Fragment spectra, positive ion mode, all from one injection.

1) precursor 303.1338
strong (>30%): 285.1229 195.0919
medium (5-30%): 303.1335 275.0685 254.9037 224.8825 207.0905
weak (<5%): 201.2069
Tentatively Aspergillspin B, OCC(O)C(O)CC(O)c1nccc2c1[nH]c1ccccc12 (C16H18N2O4, [M+H]+). RT = 1.8 min.
Candidates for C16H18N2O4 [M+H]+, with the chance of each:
- Aspergillspin B, OCC(O)C(O)CC(O)c1nccc2c1[nH]c1ccccc12 (0.53)
- not listed (0.47)
Annotated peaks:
- 195.0919 = C13H11N2+ (C3H8O4 lost)
- 285.1229 = C16H17N2O3+ (H2O lost)
- 303.1335 = C16H19N2O4+ (precursor)

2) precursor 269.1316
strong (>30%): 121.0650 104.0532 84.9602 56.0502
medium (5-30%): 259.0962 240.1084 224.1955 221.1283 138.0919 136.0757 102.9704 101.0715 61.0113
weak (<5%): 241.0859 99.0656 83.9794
Ion C13H21N2O2S+, likely [M+H]+ of C13H20N2O2S; structure open. Class: Carboxylic acids and derivatives. RT = 1.8 min.
Candidates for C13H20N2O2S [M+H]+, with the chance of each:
- CSCCC(N)C(=O)NCCc1ccc(O)cc1 (in silico) (0.22)
- not listed (0.78)
Annotated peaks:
- 56.0502 = C3H6N+
- 61.0113 = C2H5S+
- 101.0715 = C4H9N2O+ (C9H12OS lost)
- 104.0532 = C4H10NS+ (C9H11NO2 lost)
- 121.0650 = C8H9O+ (C5H12N2OS lost)
- 136.0757 = C8H10NO+ (C5H11NOS lost)
- 138.0919 = C8H12NO+ (C5H9NOS lost)
- 221.1283 = C12H17N2O2+ (CH4S lost)

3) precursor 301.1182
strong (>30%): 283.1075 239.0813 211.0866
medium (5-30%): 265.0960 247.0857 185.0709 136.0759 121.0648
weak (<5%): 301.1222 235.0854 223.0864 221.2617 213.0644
Tentatively 3,4,5-trihydroxy-1-(9H-pyrido[3,4-b]indol-1-yl)pentan-1-one, O=C(CC(O)C(O)CO)c1nccc2c1[nH]c1ccccc12 (C16H16N2O4, [M+H]+). Class: Harmala alkaloids. RT = 1.9 min.
Candidates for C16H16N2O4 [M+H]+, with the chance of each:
- 3,4,5-trihydroxy-1-(9H-pyrido[3,4-b]indol-1-yl)pentan-1-one, O=C(CC(O)C(O)CO)c1nccc2c1[nH]c1ccccc12 (0.63)
- 3,4,5-trihydroxy-2-(9H-pyrido[3,4-b]indol-1-yl)pentanal, O=CC(c1nccc2c1[nH]c1ccccc12)C(O)C(O)CO (0.03)
- not listed (0.34)
Annotated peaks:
- 121.0648 = C8H9O+ (C8H8N2O3 lost)
- 136.0759 = C8H10NO+ (C8H7NO3 lost)
- 185.0709 = C11H9N2O+ (C5H8O3 lost)
- 211.0866 = C13H11N2O+ (C3H6O3 lost)
- 239.0813 = C14H11N2O2+ (C2H6O2 lost)
- 283.1075 = C16H15N2O3+ (H2O lost)
- 301.1222 = C16H17N2O4+ (precursor)

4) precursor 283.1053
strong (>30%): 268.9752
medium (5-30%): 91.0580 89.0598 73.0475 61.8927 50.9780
Ion formula C14H16N2NaO3+; adduct and structure open. This ion alone may not settle the call. Some main peaks are unassigned, so the spectrum may be mixed. RT = 1.7 min

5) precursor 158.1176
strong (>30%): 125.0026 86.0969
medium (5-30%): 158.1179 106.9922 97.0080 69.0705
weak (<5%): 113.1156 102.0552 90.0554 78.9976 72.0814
Ion C8H16NO2+, likely [M+H]+ of C8H15NO2; structure open. RT = 1.8 min.
Annotated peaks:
- 69.0705 = C5H9+ (C3H7NO2 lost)
- 86.0969 = C5H12N+ (C3H4O2 lost)
- 90.0554 = C3H8NO2+ (C5H8 lost)
- 158.1179 = C8H16NO2+ (precursor)

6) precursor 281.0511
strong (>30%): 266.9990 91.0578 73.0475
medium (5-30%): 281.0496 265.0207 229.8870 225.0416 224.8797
Reads as siloxane background ion. RT = 1.9 min

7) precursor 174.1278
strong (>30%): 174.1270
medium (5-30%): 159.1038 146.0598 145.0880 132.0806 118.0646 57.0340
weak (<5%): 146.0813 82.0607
Likely 2,2,4-Trimethyl-1,2-dihydroquinoline, CC1=CC(C)(C)Nc2ccccc21 (C12H15N, [M+H]+). RT = 1.7 min.
Candidates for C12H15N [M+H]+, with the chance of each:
- 2,2,4-Trimethyl-1,2-dihydroquinoline, CC1=CC(C)(C)Nc2ccccc21 (0.76)
- not listed (0.24)
Annotated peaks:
- 118.0646 = C8H8N+ (C4H8 lost)
- 132.0806 = C9H10N+ (C3H6 lost)
- 145.0880 = C10H11N+•
- 159.1038 = C11H13N+•
- 174.1270 = C12H16N+ (precursor)

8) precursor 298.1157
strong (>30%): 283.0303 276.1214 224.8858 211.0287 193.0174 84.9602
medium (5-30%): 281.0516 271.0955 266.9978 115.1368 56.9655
Ion formula C14H17N3NaO3+; adduct and structure open. This ion alone may not settle the call. Some main peaks are unassigned, so the spectrum may be mixed. RT = 1.6 min

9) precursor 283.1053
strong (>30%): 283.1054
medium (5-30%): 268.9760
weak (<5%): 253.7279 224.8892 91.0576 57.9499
Ion formula C14H16N2NaO3+; adduct and structure open. This ion alone may not settle the call. RT = 1.6 min

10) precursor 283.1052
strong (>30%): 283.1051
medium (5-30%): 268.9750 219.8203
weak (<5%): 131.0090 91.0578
Ion formula C14H16N2NaO3+; adduct and structure open. This ion alone may not settle the call. RT = 1.5 min

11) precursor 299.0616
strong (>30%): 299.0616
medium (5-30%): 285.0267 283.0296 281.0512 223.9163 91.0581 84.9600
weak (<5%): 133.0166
Reads as metal adduct ion. RT = 1.5 min

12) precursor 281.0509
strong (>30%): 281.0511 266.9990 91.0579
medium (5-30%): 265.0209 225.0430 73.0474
Reads as siloxane background ion. RT = 1.8 min

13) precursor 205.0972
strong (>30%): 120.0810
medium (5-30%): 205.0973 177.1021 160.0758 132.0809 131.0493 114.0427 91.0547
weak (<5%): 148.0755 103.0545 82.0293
Tentatively O=C1CNC(=O)C(Cc2ccccc2)N1 or a related isomer (C11H12N2O2, [M+H]+). Class: Carboxylic acids and derivatives. RT = 1.6 min.
Candidates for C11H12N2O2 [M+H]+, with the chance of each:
- O=C1CNC(=O)C(Cc2ccccc2)N1 (0.58)
- not listed (0.42)
Annotated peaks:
- 91.0547 = C7H7+ (C4H6N2O2 lost)
- 103.0545 = C8H7+ (C3H6N2O2 lost)
- 120.0810 = C8H10N+ (C3H3NO2 lost)
- 131.0493 = C9H7O+ (C2H6N2O lost)
- 132.0809 = C9H10N+ (C2H3NO2 lost)
- 148.0755 = C9H10NO+ (C2H3NO lost)
- 160.0758 = C10H10NO+ (CH3NO lost)
- 177.1021 = C10H13N2O+ (CO lost)
- 205.0973 = C11H13N2O2+ (precursor)

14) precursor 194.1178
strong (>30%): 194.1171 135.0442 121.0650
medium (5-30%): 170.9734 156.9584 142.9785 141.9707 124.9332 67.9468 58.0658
Ion C11H16NO2+, likely [M+H]+ of C11H15NO2; structure open. RT = 1.9 min.
Annotated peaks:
- 58.0658 = C3H8N+ (C8H8O2 lost)
- 121.0650 = C8H9O+ (C3H7NO lost)
- 135.0442 = C8H7O2+ (C3H9N lost)
- 194.1171 = C11H16NO2+ (precursor)

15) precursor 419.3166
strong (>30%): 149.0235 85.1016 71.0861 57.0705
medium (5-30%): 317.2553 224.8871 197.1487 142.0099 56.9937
Ion C26H43O4+, likely [M+H]+ of C26H42O4; structure open. Class: Benzene and substituted derivatives. RT = 1.5 min.
Candidates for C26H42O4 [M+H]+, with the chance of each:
- Diisononyl phthalate, CC(C)CCCCCCOC(=O)c1ccccc1C(=O)OCCCCCCC(C)C (0.30)
- Bis(3,5,5-trimethylhexyl) phthalate, CC(CCOC(=O)c1ccccc1C(=O)OCCC(C)CC(C)(C)C)CC(C)(C)C (0.05)
- bis(2,4-dimethylheptyl) benzene-1,2-dicarboxylate, CCCC(C)CC(C)COC(=O)c1ccccc1C(=O)OCC(C)CC(C)CCC (0.03)
- not listed (0.62)
Annotated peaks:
- 57.0705 = C4H9+
- 71.0861 = C5H11+
- 85.1016 = C6H13+
- 149.0235 = C8H5O3+

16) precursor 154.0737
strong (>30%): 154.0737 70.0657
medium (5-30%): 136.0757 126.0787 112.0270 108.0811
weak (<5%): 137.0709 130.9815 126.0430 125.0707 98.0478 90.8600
Losses from the precursor: C3H6 to 112.0270. Low-mass fragments fit 108.0811 C7H10N+. No confident formula. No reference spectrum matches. RT = 1.6 min

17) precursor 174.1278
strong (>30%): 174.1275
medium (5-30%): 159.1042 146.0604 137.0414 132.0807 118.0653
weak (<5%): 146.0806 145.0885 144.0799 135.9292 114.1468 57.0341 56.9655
Likely 2,2,4-Trimethyl-1,2-dihydroquinoline, CC1=CC(C)(C)Nc2ccccc21 (C12H15N, [M+H]+). This scan alone may not settle the call. RT = 1.9 min.
Candidates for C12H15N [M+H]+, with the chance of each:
- 2,2,4-Trimethyl-1,2-dihydroquinoline, CC1=CC(C)(C)Nc2ccccc21 (0.76)
- not listed (0.24)
Annotated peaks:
- 118.0653 = C8H8N+ (C4H8 lost)
- 132.0807 = C9H10N+ (C3H6 lost)
- 145.0885 = C10H11N+•
- 159.1042 = C11H13N+•
- 174.1275 = C12H16N+ (precursor)

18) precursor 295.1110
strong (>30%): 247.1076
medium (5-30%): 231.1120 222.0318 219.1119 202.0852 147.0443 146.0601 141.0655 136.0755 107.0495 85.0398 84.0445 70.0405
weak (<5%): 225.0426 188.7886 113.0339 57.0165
[M+H]+ of C14H18N2O3S; probably CSCCC1NC(=O)C(Cc2ccc(O)cc2)NC1=O or a near isomer. Class: Carboxylic acids and derivatives. RT = 1.7 min.
Candidates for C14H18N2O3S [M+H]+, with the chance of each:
- CSCCC1NC(=O)C(Cc2ccc(O)cc2)NC1=O (0.76)
- not listed (0.24)
Annotated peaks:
- 84.0445 = C4H6NO+
- 85.0398 = C3H5N2O+
- 107.0495 = C7H7O+ (C7H12N2O2S lost)
- 136.0755 = C8H10NO+ (C6H9NO2S lost)
- 141.0655 = C6H9N2O2+ (C8H10OS lost)
- 146.0601 = C9H8NO+ (C5H11NO2S lost)
- 147.0443 = C9H7O2+ (C5H12N2OS lost)
- 247.1076 = C13H15N2O3+ (CH4S lost)

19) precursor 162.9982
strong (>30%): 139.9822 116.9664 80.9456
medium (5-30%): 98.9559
Reads as inorganic or metal-containing ion. RT = 2.0 min

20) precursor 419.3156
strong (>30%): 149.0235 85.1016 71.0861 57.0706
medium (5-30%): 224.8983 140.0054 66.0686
Ion C26H43O4+, likely [M+H]+ of C26H42O4; structure open. Class: Benzene and substituted derivatives. RT = 2.0 min.
Candidates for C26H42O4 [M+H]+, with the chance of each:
- Diisononyl phthalate, CC(C)CCCCCCOC(=O)c1ccccc1C(=O)OCCCCCCC(C)C (0.30)
- Bis(3,5,5-trimethylhexyl) phthalate, CC(CCOC(=O)c1ccccc1C(=O)OCCC(C)CC(C)(C)C)CC(C)(C)C (0.05)
- bis(2,4-dimethylheptyl) benzene-1,2-dicarboxylate, CCCC(C)CC(C)COC(=O)c1ccccc1C(=O)OCC(C)CC(C)CCC (0.03)
- not listed (0.62)
Annotated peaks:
- 57.0706 = C4H9+
- 71.0861 = C5H11+
- 85.1016 = C6H13+
- 149.0235 = C8H5O3+

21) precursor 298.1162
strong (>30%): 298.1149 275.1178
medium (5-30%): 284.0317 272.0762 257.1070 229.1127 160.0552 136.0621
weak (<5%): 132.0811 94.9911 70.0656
Ion formula C14H17N3NaO3+; adduct and structure open. This ion alone may not settle the call. Some main peaks are unassigned, so the spectrum may be mixed. RT = 1.6 min

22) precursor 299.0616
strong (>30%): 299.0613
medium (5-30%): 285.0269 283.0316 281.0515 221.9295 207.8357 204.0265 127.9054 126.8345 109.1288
Reads as metal adduct ion. This scan alone may not settle the call. RT = 1.8 min

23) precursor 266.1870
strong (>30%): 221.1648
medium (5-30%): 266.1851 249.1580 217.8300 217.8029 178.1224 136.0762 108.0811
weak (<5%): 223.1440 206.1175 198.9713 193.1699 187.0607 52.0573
Tentative composition C14H24N3O2+. RT = 1.5 min.
Annotated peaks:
- 108.0811 = C7H10N+ (C7H14N2O2 lost)
- 136.0762 = C8H10NO+ (C6H14N2O lost)
- 178.1224 = C11H16NO+ (C3H8N2O lost)
- 193.1699 = C12H21N2+ (C2H3NO2 lost)
- 221.1648 = C13H21N2O+ (CH3NO lost)
- 223.1440 = C12H19N2O2+ (C2H5N lost)
- 266.1851 = C14H24N3O2+ (precursor)

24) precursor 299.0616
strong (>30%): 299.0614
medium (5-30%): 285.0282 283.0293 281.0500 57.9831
Reads as metal adduct ion. This scan alone may not settle the call. RT = 1.7 min

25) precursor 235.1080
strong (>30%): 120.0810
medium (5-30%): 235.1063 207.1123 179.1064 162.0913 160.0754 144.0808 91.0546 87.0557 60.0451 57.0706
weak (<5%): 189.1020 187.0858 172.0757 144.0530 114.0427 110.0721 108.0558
Tentatively CYCLO(-PHE-SER), O=C1NC(Cc2ccccc2)C(=O)NC1CO or a related isomer (C12H14N2O3, [M+H]+). Class: Carboxylic acids and derivatives. RT = 1.5 min.
Candidates, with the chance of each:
- CYCLO(-PHE-SER), O=C1NC(Cc2ccccc2)C(=O)NC1CO as [M+H]+ (0.62)
- Ser-phe, NC(CO)C(=O)NC(Cc1ccccc1)C(=O)O as [M+H-H2O]+ (0.06)
- not listed (0.32)
Annotated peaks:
- 57.0706 = C4H9+ (C8H6N2O3 lost)
- 60.0451 = C2H6NO+ (C10H9NO2 lost)
- 87.0557 = C3H7N2O+ (C9H8O2 lost)
- 91.0546 = C7H7+ (C5H8N2O3 lost)
- 120.0810 = C8H10N+ (C4H5NO3 lost)
- 144.0808 = C10H10N+ (C2H5NO3 lost)
- 160.0754 = C10H10NO+ (C2H5NO2 lost)
- 162.0913 = C10H12NO+ (C2H3NO2 lost)
- 179.1064 = C11H15O2+ (CN2O lost)
- 189.1020 = C11H13N2O+ (CH2O2 lost)
- 207.1123 = C11H15N2O2+ (CO lost)
- 235.1063 = C12H15N2O3+ (precursor)

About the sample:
Source: Bacillus subtilis
Instrument: Q Exactive HF
Preparation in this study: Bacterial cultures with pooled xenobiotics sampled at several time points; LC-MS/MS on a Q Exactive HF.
Time: time point 9
Method: Q Exactive HF
Study: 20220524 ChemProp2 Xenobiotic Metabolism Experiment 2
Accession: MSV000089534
